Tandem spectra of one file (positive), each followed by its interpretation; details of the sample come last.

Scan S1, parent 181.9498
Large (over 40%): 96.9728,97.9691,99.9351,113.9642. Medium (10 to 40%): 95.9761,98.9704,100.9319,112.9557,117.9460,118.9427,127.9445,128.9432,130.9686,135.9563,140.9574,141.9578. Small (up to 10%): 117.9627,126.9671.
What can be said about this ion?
Unknown. tR 0.2 min.

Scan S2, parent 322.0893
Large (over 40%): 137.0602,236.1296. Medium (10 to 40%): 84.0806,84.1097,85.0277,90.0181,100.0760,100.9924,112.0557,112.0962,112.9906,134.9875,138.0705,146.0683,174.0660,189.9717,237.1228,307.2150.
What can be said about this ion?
By mass alone: 100.0760 C5H10NO+, 85.0277 C4H5O2+, 84.0806 C5H10N+. tR 1.9 min.

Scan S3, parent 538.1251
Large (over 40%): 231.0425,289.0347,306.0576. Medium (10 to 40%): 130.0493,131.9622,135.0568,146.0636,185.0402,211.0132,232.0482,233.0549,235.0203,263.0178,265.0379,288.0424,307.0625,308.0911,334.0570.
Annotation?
By mass alone: 130.0493 C5H8NO3+. tR 2.2 min.

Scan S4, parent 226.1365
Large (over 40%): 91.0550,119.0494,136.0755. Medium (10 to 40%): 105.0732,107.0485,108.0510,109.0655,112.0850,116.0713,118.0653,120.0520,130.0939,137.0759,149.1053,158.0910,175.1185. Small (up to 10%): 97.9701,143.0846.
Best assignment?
By mass alone: 91.0550 C7H7+. tR 3.5 min.

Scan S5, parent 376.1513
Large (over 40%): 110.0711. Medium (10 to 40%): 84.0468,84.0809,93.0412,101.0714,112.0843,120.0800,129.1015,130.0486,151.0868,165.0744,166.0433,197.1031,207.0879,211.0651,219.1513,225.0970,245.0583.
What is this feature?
By mass alone: 101.0714 C4H9N2O+, 84.0809 C5H10N+. tR 3.6 min.

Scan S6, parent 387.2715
Large (over 40%): 112.0857 [C5H10N3+],183.1477,225.1706 [C11H21N4O+],271.1765 [C12H23N4O3+],288.2025 [C12H26N5O3+ loss of C5H9NO],370.2433 [C17H32N5O4+ loss of NH3],387.2697 [C17H35N6O4+ (precursor)]. Medium (10 to 40%): 84.0817 [C5H10N+],86.0985,115.0844,129.1012,140.0793,160.1096,171.1496 [C9H19N2O+],208.1431,210.1589 [C11H20N3O+],224.1308 [C15H16N2+•],272.1728.
Annotation?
Tentative composition C17H35N6O4+. Estimated probability 0.53. tR 3.7 min.

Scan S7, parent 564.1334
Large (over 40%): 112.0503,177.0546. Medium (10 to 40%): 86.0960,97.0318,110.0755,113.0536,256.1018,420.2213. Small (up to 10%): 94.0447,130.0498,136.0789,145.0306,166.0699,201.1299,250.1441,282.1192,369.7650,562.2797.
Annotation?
By mass alone: 130.0498 C5H8NO3+, 86.0960 C5H12N+. tR 3.7 min.

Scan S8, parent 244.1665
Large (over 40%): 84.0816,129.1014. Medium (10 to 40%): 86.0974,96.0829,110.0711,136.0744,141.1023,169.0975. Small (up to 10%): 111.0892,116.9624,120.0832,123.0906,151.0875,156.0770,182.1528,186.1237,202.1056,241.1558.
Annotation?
By mass alone: 86.0974 C5H12N+, 84.0816 C5H10N+. Formula candidates: C11H22N3O3+ 0.11. tR 3.9 min.

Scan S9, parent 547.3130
Large (over 40%): 129.1024,159.1128 [C7H15N2O2+],200.1384 [C9H18N3O2+],301.1483 [C12H21N4O5+]. Medium (10 to 40%): 144.0800 [C10H10N+],173.1239,181.1065 [C7H17O5+],183.1131 [C9H15N2O2+],187.1087 [C8H15N2O3+],192.0741,209.1024,214.1180 [C9H16N3O3+],222.1130 [C12H16NO3+],228.1335 [C10H18N3O3+],302.1527,322.1866 [C14H28NO7+],414.2361,472.2879 [C22H40N4O7+•].
Annotation?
Tentative composition C28H43N4O7+. This ion alone may not settle the call. Estimated probability 0.68. tR 4.0 min.

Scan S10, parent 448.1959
Large (over 40%): 259.1202. Medium (10 to 40%): 260.1219,284.1147 [C14H14N5O2+],302.1261,406.1722 [C18H24N5O6+ loss of CH2N2],448.1951 [C19H26N7O6+ (precursor)]. Small (up to 10%): 230.0924 [C12H12N3O2+],285.1175,301.1408,407.1746.
Identity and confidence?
Tentatively NC1=NC2NCC(CNc3ccc(C(=O)NC(CCC(=O)O)C(=O)O)cc3)NC2C(=O)N1 (C19H25N7O6, [M+H]+). Estimated probability 0.59. tR 4.1 min.
Structure candidates for C19H25N7O6 [M+H]+, most likely first: NC1=NC2NCC(CNc3ccc(C(=O)NC(CCC(=O)O)C(=O)O)cc3)NC2C(=O)N1, p=0.59; none of these, p=0.41

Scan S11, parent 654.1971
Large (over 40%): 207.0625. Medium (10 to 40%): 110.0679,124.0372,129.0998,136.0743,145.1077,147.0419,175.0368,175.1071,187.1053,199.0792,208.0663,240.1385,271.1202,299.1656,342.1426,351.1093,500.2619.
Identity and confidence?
By mass alone: 145.1077 C5H13N4O+. tR 4.3 min.

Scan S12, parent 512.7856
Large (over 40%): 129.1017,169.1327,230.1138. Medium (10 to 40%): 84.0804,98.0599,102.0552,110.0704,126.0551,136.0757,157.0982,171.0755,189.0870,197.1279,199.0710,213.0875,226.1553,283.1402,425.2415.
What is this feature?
By mass alone: 102.0552 C4H8NO2+, 84.0804 C5H10N+. tR 4.5 min.

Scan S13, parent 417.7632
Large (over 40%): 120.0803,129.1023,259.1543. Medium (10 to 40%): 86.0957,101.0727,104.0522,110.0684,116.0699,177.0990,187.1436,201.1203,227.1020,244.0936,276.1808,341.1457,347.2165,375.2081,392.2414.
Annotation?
By mass alone: 116.0699 C5H10NO2+, 86.0957 C5H12N+. tR 4.5 min.

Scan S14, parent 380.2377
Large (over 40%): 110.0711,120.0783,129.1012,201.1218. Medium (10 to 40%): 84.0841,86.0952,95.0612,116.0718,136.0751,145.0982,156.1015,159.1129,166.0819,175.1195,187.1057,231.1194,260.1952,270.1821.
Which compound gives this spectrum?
By mass alone: 95.0612 C5H7N2+, 86.0952 C5H12N+. tR 4.7 min.

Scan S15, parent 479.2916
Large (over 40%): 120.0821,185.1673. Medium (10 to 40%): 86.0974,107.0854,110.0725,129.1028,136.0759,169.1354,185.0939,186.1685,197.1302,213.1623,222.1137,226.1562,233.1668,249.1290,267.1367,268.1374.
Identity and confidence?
By mass alone: 107.0854 C8H11+, 86.0974 C5H12N+. tR 4.8 min.

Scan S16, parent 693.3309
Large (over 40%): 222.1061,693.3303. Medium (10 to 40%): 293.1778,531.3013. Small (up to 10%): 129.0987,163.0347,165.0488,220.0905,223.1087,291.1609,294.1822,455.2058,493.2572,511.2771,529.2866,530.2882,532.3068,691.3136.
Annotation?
Formula candidates: C37H49N4O7S+ 0.08. tR 5.0 min.

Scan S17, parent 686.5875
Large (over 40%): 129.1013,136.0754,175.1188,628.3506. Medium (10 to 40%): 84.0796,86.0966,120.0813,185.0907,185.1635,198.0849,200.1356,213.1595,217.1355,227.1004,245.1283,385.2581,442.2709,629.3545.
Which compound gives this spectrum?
By mass alone: 86.0966 C5H12N+. tR 5.1 min.

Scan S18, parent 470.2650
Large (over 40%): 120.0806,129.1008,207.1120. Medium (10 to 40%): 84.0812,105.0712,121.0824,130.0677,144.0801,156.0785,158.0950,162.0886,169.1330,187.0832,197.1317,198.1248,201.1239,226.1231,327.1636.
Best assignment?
By mass alone: 144.0801 C10H10N+, 84.0812 C5H10N+. tR 5.2 min.

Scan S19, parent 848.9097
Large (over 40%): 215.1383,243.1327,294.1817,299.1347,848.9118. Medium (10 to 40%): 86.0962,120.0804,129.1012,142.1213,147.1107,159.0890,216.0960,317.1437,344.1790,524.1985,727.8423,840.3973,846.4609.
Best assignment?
By mass alone: 86.0962 C5H12N+. tR 5.2 min.

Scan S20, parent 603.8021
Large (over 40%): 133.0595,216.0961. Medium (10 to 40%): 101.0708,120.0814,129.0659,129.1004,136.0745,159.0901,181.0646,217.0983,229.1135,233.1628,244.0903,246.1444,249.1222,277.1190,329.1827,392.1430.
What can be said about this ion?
By mass alone: 101.0708 C4H9N2O+. tR 5.6 min.

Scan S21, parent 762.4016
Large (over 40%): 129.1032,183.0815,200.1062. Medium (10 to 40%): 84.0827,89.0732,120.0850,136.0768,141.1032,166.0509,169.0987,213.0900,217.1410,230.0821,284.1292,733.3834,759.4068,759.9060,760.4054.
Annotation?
By mass alone: 141.1032 C7H13N2O+. tR 5.7 min.

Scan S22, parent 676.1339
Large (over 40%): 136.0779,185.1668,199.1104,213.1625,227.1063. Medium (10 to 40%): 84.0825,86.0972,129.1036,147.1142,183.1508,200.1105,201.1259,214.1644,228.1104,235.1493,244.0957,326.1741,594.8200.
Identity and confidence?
By mass alone: 86.0972 C5H12N+. tR 5.7 min.

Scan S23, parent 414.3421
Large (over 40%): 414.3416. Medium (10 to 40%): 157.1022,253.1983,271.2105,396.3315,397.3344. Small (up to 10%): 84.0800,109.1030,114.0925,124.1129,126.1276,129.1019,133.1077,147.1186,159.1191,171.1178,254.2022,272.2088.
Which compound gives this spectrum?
Neutral losses: H2O to 396.3315. By mass alone: 171.1178 C13H15+, 126.1276 C8H16N+, 124.1129 C8H14N+, 84.0800 C5H10N+. tR 5.7 min.

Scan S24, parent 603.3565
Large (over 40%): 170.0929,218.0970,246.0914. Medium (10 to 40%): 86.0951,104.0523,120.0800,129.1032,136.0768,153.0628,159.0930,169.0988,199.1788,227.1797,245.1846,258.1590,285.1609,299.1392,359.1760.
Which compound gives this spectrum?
Not annotated. tR 5.7 min.

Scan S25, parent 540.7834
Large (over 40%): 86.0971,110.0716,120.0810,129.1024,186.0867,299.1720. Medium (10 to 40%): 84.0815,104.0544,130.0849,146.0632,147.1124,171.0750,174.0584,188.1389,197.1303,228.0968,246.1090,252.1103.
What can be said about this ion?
By mass alone: 147.1124 C6H15N2O2+, 86.0971 C5H12N+, 84.0815 C5H10N+. tR 5.7 min.

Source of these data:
Species: Solanum tuberosum
Instrument: maXis Impact
Material: potato tuber
Method: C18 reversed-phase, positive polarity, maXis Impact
Treatment: Baked
Flesh color: White
Strain: Russet Burbank
Title: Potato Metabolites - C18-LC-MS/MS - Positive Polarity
Keywords: Potato metabolites
MassIVE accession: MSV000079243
